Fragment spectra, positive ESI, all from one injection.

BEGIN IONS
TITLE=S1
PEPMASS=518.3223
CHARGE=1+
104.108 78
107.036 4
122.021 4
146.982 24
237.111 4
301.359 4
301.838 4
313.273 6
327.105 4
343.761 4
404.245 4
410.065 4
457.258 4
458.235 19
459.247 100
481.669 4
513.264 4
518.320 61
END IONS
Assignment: A weak lead: LPC 16:0, C24H50NO7P, [M+Na]+. Estimated probability 0.69.
Peaks:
- 104.108 C5H14NO+
- 146.982 C2H5NaO4P+
- 313.273 C19H37O3+
- 459.247 C21H41NaO7P+ loss of C3H9N
- 518.320 precursor

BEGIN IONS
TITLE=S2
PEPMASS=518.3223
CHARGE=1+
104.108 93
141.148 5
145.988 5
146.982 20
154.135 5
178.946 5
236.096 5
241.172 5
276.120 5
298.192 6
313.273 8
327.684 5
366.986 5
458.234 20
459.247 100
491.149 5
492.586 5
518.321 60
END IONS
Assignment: A weak lead: LPC 16:0, C24H50NO7P, [M+Na]+. Estimated probability 0.69.
Peaks:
- 104.108 C5H14NO+
- 146.982 C2H5NaO4P+
- 313.273 C19H37O3+
- 459.247 C21H41NaO7P+ loss of C3H9N
- 518.321 precursor

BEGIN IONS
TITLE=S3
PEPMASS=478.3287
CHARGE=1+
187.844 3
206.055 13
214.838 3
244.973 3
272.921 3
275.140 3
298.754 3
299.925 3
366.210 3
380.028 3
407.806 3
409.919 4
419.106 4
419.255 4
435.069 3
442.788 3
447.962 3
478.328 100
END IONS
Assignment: Precursor loses C3H9N to 419.255.

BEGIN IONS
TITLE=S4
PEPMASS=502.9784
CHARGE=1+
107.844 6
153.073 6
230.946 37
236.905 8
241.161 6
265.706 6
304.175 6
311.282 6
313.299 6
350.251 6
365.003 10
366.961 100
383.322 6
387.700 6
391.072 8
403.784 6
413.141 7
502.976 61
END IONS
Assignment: Likely inorganic or metal-containing ion. Estimated probability 0.65.

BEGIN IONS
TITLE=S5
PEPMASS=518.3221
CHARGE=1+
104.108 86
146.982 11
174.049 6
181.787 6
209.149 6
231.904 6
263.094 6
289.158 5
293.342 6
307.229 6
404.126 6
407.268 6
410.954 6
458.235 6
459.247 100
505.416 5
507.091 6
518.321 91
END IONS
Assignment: A weak lead: LPC 16:0, C24H50NO7P, [M+Na]+. Estimated probability 0.57.
Peaks:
- 104.108 C5H14NO+
- 146.982 C2H5NaO4P+
- 459.247 C21H41NaO7P+ loss of C3H9N
- 518.321 precursor

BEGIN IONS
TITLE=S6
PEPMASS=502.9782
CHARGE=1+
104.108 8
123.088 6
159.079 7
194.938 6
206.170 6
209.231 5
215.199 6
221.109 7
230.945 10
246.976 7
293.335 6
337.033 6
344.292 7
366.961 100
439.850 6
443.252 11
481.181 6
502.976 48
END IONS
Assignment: Likely inorganic or metal-containing ion. Estimated probability 0.80.

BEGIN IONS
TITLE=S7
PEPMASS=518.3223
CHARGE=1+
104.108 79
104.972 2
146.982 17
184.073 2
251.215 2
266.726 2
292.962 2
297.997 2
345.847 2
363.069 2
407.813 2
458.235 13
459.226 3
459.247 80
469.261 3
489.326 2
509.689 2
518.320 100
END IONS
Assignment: A weak lead: LPC 16:0, C24H50NO7P, [M+Na]+. Estimated probability 0.70.
Peaks:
- 104.108 C5H14NO+
- 146.982 C2H5NaO4P+
- 459.247 C21H41NaO7P+ loss of C3H9N
- 518.320 precursor

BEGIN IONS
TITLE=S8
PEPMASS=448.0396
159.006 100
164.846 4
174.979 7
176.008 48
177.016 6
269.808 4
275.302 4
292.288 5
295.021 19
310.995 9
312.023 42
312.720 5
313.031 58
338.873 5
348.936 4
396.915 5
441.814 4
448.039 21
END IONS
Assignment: Tentative formulas, best first: C17H16NNaO10P+, score 0.16; C12H20NO13P2+, score 0.15; C18H16ClNNaO9+, score 0.10.

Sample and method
Sample origin: Bathymodiolus puteoserpentis
Preparation in this study: Cryosections of mussel gill tissue, DHB matrix, AP-MALDI imaging in positive mode with MS/MS at different collision energies on a high-resolution Orbitrap instrument.
Method: AP-MALDI imaging, DHB matrix, positive mode
Study: MetaboLights MTBLS805 - GNPS Spatial metabolomics of in situ, host-microbe interactions (On-tissue MALDI imaging MS/MS assay)
